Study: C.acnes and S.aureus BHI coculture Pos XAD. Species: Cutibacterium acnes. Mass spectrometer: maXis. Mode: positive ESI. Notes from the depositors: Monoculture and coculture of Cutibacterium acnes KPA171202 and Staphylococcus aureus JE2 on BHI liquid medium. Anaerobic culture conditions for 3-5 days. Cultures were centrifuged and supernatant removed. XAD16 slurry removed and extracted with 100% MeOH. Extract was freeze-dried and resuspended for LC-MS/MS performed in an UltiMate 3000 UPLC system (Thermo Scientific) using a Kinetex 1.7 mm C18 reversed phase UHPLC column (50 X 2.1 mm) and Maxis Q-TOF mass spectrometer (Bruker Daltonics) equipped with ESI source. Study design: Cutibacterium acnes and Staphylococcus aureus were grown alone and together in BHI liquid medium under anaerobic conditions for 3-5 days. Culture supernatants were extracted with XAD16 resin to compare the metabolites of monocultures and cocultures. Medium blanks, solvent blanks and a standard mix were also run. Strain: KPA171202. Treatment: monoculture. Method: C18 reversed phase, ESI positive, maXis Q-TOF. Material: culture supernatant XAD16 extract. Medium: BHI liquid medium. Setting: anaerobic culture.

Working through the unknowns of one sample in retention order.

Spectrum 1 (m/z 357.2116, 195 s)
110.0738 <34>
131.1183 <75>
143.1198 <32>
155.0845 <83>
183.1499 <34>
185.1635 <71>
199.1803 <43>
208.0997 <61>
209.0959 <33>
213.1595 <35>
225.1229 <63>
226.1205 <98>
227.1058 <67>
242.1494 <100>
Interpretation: Fragments with one fitting formula: 155.0845 C12H11+, 131.1183 C6H15N2O+. Formula candidates: C16H29N4O5+, score 0.11. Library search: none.

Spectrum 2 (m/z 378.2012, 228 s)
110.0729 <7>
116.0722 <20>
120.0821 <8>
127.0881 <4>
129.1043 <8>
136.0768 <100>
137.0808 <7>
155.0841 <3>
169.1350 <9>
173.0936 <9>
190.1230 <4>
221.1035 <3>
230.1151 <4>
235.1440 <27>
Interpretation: Composition C19H28N3O5+; not identified further. This scan alone may not settle the call.

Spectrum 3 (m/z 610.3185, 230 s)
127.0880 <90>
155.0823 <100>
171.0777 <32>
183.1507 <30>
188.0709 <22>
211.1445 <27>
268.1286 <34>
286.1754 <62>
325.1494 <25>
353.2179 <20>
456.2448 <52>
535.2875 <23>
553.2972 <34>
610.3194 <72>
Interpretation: Precursor loses C2H5NO2 to 535.2875. Main product ions: 553.2972 C25H41N6O8+, 211.1445 C11H19N2O2+. C27H44N7O9+; most likely C27H43N7O9 as [M+H]+. No structure assigned.

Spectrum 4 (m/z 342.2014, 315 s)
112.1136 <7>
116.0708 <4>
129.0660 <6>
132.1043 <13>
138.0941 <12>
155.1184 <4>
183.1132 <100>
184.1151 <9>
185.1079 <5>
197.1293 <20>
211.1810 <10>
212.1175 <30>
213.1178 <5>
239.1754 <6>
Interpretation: Assigned ions: 212.1175 C13H14N3+, 183.1132 C9H15N2O2+. C16H28N3O5+; most likely C16H27N3O5 as [M+H]+. No structure assigned.

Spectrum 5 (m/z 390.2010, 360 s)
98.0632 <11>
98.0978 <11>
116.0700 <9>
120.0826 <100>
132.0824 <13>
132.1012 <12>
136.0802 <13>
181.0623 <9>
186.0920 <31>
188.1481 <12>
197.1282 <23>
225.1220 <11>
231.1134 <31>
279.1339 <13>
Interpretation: Ion formula probably C20H28N3O5+. This scan alone may not settle the call.

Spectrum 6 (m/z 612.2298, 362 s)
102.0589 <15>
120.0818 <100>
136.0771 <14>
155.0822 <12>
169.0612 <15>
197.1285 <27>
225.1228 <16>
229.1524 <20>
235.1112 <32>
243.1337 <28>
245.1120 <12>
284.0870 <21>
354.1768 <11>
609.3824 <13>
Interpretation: No confident formula. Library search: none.

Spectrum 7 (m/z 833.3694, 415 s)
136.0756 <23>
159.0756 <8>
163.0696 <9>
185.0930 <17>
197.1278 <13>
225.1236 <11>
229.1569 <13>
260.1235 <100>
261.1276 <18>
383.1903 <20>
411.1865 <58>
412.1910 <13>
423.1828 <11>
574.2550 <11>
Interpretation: Fragments with one fitting formula: 159.0756 C6H11N2O3+, 136.0756 C8H10NO+. Commonly read as 136.0756 (tyrosine immonium), though other structures fit. No confident formula. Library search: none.

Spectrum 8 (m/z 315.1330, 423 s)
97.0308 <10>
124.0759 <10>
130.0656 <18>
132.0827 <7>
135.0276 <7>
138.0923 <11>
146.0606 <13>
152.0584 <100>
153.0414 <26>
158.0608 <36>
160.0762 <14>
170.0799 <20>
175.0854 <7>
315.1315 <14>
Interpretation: C17H19N2O4+; most likely C17H18N2O4 as [M+H]+. No structure assigned. This scan alone may not settle the call.
